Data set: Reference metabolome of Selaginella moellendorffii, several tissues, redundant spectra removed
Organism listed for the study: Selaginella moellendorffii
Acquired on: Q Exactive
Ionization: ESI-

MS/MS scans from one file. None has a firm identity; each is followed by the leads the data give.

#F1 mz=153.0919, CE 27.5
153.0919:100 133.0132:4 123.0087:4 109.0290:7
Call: Ion formula C9H13O2-; adduct and structure open.

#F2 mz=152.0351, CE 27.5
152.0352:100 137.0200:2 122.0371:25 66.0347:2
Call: Ion C7H6NO3-, likely [M-H]- of C7H7NO3; structure open.

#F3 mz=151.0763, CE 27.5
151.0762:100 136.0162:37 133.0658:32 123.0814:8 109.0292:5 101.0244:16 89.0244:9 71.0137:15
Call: Ion formula C9H11O2-; adduct and structure open.

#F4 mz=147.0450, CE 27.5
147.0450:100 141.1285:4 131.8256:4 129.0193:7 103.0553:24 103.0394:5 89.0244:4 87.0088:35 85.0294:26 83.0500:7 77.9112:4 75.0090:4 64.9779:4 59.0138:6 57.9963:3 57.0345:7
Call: Ion formula C9H7O2-; adduct and structure open.

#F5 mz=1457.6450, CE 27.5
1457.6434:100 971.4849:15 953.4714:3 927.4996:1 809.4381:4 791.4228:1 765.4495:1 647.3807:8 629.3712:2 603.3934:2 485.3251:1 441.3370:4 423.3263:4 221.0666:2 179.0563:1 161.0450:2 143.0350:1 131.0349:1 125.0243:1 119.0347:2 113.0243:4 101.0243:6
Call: Low-mass fragments fit 125.0243 C6H5O3-, 113.0243 C5H5O3-, 101.0243 C4H5O3-. Commonly read as 113.0243 (hexuronic acid or hexose fragment), though other structures fit.

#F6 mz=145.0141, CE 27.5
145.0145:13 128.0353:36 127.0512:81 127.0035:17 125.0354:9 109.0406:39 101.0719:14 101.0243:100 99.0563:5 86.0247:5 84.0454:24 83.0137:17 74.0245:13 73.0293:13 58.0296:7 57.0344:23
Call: [M-H]- of C5H6O5; best candidate, uncertain: Alpha-ketoglutaric acid, O=C(O)CCC(=O)C(=O)O.

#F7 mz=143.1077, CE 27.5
143.1077:100[C8H15O2- precursor] 100.9259:1 85.0293:1[C4H5O2- loss of C4H10] 71.0138:1[C3H3O2- loss of C5H12]
Call: Ion C8H15O2-, likely [M-H]- of C8H16O2; structure open. Confidence 0.97.

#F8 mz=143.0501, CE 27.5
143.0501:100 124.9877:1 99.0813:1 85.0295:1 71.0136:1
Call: Ion formula C10H7O-; adduct and structure open.

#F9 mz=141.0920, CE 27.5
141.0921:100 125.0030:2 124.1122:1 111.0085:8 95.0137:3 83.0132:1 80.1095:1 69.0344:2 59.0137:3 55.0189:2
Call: Ion C8H13O2-, likely [M-H]- of C8H14O2; structure open.

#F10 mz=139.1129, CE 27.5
139.1129:100[C9H15O- precursor] 137.0962:3 123.0815:18[C8H11O- loss of CH4] 111.0085:6 109.1246:3 97.0659:32[C6H9O- loss of C3H6] 95.9587:3 95.0500:4[C6H7O- loss of C3H8] 95.0137:17 94.9808:3 86.0118:2 85.0657:19[C5H9O- loss of C4H6] 83.0502:4[C5H7O- loss of C4H8] 83.0141:5 69.0345:6[C4H5O- loss of C5H10] 67.0188:27[C4H3O- loss of C5H12]
Call: Ion C9H15O-, likely [M-H]- of C9H16O; structure open. Confidence 0.85.
Candidates for C9H16O [M-H]-, with the chance of each: 7-methyloct-6-en-4-one, CCCC(=O)CC=C(C)C (0.09); 4-Isopropylcyclohexanone, CC(C)C1CCC(=O)CC1 (0.04); other (0.87)

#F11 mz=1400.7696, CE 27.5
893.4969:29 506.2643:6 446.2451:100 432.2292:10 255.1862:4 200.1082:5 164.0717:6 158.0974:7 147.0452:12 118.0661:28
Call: Low-mass fragments fit 158.0974 C11H12N-, 118.0661 C8H8N-.

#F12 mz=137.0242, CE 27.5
137.0244:18[C7H5O3- precursor] 93.0344:100[C6H5O- loss of CO2]
Call: [M-H]- of C7H6O3; best candidate, uncertain: Salicylic acid, O=C(O)c1ccccc1O. Confidence 0.54.
Candidates for C7H6O3 [M-H]-, with the chance of each: Salicylic acid, O=C(O)c1ccccc1O (0.54); 4-Hydroxybenzoic acid, O=C(O)c1ccc(O)cc1 (0.13); 5-oxocyclohexa-1,3-diene-1-carboxylic acid, O=C1C=CC=C(C(=O)O)C1 (0.04); other (0.29)

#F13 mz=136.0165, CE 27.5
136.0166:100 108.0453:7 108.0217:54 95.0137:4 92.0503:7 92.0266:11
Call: Tentative formulas, best first: C3H7NO3P- (38% of fragment height). Mass differences fit CO to 108.0217, CO2 to 92.0266. Low-mass fragments fit 95.0137 C5H3O2-.

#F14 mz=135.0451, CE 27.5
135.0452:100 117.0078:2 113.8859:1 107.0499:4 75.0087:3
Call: Ion C8H7O2-, likely [M-H]- of C8H8O2; structure open.

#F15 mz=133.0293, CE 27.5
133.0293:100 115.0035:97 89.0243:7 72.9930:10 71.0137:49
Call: No confident match or formula.
